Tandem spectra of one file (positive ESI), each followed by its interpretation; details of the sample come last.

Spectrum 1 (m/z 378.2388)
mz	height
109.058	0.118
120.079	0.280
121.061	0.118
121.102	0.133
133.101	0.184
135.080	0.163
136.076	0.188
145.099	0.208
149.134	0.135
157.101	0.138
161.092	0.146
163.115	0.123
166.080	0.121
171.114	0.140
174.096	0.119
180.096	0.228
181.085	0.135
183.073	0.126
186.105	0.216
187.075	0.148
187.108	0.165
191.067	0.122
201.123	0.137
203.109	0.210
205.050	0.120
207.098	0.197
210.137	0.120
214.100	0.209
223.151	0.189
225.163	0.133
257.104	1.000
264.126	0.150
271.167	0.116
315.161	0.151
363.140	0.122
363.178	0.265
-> The ion is C20H32N3O4+. This scan alone may not settle the call. It comes off at 3.3 min.

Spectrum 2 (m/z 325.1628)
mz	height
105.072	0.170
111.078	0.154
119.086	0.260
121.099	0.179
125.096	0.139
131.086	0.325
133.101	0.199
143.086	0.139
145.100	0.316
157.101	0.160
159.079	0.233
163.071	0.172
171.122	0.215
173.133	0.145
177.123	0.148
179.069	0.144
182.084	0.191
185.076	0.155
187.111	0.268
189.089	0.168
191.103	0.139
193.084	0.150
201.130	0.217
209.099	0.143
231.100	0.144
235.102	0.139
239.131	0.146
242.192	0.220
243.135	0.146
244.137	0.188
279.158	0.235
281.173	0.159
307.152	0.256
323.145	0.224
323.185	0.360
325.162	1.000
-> Best ion formula, uncertain: C17H25O6+. This scan alone may not settle the call. It comes off at 3.3 min.

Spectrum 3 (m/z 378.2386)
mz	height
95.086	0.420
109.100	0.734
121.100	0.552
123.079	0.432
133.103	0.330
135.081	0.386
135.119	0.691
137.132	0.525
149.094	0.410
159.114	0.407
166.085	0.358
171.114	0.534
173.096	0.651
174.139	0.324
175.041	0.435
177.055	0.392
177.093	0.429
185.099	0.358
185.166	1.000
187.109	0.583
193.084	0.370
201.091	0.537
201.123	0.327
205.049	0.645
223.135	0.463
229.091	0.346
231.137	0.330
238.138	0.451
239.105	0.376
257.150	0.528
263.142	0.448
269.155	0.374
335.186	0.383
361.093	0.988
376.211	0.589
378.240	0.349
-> Best ion formula, uncertain: C20H32N3O4+. This scan alone may not settle the call. It comes off at 3.3 min.

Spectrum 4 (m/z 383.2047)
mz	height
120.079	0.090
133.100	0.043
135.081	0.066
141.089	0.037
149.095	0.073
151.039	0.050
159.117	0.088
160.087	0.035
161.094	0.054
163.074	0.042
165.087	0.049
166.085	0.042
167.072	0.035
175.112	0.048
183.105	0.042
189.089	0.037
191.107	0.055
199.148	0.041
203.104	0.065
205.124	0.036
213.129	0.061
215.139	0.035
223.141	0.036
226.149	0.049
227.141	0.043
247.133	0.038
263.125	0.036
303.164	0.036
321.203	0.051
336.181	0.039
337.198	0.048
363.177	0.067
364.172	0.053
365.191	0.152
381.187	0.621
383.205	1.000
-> Ranked ion formulas (unconfirmed): C18H32NaO7+, score 0.27. Fragments with one fitting formula: 160.087 C9H10N3+, 159.117 C12H15+, 135.081 C9H11O+. It comes off at 3.3 min.

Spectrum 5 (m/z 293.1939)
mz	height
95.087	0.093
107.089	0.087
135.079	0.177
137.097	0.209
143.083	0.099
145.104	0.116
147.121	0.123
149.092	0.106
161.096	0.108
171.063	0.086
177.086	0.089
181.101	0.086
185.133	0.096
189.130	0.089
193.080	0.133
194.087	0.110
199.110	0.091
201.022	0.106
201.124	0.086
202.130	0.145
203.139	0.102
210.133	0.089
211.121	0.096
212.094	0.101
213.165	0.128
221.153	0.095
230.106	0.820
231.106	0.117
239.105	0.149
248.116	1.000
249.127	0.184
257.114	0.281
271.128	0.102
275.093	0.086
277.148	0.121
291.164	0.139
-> Losses from the precursor: C3H9NO2 to 202.130. It comes off at 3.5 min.

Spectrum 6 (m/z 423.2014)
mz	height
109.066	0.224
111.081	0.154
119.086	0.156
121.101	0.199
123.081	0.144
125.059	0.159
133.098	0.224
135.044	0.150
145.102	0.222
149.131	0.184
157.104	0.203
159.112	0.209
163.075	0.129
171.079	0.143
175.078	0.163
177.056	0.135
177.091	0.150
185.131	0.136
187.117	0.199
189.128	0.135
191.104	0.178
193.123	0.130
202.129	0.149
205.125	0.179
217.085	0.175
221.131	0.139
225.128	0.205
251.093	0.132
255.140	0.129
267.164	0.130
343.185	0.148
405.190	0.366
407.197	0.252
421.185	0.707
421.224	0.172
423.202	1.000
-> Best ion formula, uncertain: C22H31O8+. It comes off at 3.6 min.

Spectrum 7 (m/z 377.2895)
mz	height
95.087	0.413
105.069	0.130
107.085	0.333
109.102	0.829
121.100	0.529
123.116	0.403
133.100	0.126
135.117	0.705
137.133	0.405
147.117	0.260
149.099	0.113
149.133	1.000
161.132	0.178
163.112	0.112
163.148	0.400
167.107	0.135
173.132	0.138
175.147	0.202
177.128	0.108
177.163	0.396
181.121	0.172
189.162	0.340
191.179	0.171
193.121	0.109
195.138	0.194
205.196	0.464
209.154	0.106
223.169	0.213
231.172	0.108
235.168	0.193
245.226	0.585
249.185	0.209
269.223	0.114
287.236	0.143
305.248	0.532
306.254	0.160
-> Best ion formula, uncertain: C20H41O6+. This ion alone may not settle the call. It comes off at 3.6 min.
Peak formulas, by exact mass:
  105.069 = C8H9+
  107.085 = C8H11+
  121.100 = C9H13+
  123.116 = C9H15+
  133.100 = C10H13+
  135.117 = C10H15+
  137.133 = C10H17+
  147.117 = C11H15+
  149.133 = C11H17+
  161.132 = C12H17+
  163.112 = C11H15O+
  163.148 = C12H19+
  167.107 = C10H15O2+
  173.132 = C13H17+
  175.147 = C13H19+
  177.128 = C12H17O+
  177.163 = C13H21+
  181.121 = C11H17O2+
  191.179 = C14H23+
  193.121 = C12H17O2+
  195.138 = C12H19O2+
  205.196 = C15H25+
  245.226 = C18H29+
  287.236 = C20H31O+
  305.248 = C20H33O2+

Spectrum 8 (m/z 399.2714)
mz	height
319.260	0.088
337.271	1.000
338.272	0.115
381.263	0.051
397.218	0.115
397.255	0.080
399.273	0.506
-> Best ion formula, uncertain: C20H40NaO6+. It comes off at 3.6 min.
Peak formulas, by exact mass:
  319.260 = C19H36NaO2+
  337.271 = C19H38NaO3+
  381.263 = C20H38NaO5+
  399.273 = C20H40NaO6+ precursor

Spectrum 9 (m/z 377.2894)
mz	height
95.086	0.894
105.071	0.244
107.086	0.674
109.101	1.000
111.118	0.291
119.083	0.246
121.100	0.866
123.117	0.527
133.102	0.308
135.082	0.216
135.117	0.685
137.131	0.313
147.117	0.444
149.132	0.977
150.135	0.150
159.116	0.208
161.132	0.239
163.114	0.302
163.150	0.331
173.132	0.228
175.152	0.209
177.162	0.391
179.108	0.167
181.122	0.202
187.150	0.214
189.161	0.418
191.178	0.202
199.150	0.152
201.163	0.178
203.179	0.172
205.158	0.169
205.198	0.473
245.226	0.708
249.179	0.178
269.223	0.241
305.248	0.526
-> Best ion formula, uncertain: C20H41O6+. This ion alone may not settle the call. It comes off at 3.6 min.
Peak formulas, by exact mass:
  95.086 = C7H11+
  107.086 = C8H11+
  109.101 = C8H13+
  111.118 = C8H15+
  123.117 = C9H15+
  133.102 = C10H13+
  135.117 = C10H15+
  147.117 = C11H15+
  149.132 = C11H17+
  159.116 = C12H15+
  161.132 = C12H17+
  173.132 = C13H17+
  181.122 = C11H17O2+
  201.163 = C15H21+
  203.179 = C15H23+
  205.158 = C14H21O+
  245.226 = C18H29+
  305.248 = C20H33O2+

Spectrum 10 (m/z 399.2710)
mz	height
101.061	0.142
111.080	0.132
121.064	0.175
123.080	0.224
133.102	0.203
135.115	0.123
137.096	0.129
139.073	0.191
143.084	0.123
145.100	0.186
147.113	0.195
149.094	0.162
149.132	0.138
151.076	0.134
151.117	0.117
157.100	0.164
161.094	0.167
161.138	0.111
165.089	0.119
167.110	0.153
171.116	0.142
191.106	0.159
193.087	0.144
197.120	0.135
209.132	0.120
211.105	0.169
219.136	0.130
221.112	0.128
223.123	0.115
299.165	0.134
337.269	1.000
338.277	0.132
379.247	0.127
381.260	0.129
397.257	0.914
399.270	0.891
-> Best ion formula, uncertain: C20H40NaO6+. This scan alone may not settle the call. It comes off at 3.6 min.

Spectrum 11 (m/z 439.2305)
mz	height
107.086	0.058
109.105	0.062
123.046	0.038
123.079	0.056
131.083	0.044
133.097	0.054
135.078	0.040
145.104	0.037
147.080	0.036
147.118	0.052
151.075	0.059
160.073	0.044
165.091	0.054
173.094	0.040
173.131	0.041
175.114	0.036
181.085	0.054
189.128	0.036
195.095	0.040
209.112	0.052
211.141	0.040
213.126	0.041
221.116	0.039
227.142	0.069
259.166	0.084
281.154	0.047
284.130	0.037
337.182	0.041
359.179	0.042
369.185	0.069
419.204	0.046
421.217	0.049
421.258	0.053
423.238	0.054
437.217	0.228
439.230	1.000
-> Best ion formula, uncertain: C21H36NaO8+. This scan alone may not settle the call. It comes off at 3.6 min.

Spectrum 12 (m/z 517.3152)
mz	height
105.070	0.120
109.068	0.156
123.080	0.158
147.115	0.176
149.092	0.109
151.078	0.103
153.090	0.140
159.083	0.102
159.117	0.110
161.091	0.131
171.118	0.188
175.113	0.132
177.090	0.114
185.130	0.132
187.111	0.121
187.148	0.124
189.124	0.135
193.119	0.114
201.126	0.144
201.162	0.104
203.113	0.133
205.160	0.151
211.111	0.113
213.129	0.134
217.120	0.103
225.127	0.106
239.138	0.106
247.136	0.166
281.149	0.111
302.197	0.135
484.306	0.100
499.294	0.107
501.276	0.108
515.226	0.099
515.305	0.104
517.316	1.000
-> The ion is C30H45O7+. This scan alone may not settle the call. It comes off at 3.7 min.

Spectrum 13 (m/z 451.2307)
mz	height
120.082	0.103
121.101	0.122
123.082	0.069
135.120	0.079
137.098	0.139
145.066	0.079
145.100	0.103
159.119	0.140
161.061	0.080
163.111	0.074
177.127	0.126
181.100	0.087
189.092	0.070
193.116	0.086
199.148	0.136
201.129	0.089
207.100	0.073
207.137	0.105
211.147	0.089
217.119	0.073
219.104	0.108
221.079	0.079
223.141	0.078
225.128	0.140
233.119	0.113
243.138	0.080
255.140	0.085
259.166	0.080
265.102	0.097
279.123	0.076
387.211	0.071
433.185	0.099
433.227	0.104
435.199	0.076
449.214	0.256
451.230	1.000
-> Fragments with one fitting formula: 145.100 C11H13+, 121.101 C9H13+. It comes off at 3.7 min.

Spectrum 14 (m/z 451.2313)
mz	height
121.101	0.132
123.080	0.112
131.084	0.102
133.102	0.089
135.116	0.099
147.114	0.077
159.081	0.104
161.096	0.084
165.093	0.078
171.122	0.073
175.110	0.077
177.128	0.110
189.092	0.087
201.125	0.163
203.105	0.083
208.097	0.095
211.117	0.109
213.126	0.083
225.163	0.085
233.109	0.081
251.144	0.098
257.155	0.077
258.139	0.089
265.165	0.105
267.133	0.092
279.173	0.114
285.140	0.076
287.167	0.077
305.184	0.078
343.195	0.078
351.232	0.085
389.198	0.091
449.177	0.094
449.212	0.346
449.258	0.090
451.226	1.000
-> Fragments with one fitting formula: 123.080 C8H11O+, 121.101 C9H13+. It comes off at 3.7 min.

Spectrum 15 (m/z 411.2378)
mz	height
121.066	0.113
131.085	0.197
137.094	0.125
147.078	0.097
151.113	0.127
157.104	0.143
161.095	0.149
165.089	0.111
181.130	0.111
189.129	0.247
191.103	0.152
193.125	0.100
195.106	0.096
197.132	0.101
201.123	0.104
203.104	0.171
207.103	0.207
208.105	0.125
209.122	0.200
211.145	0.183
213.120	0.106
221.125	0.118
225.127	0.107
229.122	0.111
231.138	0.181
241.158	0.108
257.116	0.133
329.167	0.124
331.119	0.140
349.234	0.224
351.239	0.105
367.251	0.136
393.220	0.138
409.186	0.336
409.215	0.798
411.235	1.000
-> Best ion formula, uncertain: C22H35O7+. This scan alone may not settle the call. Much of the strong signal is not assigned to this ion. It comes off at 3.7 min.

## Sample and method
Organism: Atta texana
MS platform: maXis
Study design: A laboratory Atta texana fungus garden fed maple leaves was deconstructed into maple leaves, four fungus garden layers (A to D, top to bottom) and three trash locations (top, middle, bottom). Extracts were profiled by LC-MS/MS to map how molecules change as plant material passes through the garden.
Sample: material: fungus garden; method: C18 reversed phase LC, maXis Q-TOF, ESI positive; extract: dichloromethane-methanol (2:1); setting: fungus garden layer B
Project: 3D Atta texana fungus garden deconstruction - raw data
Keywords: Atta texana, Fungus-growing Atta texana
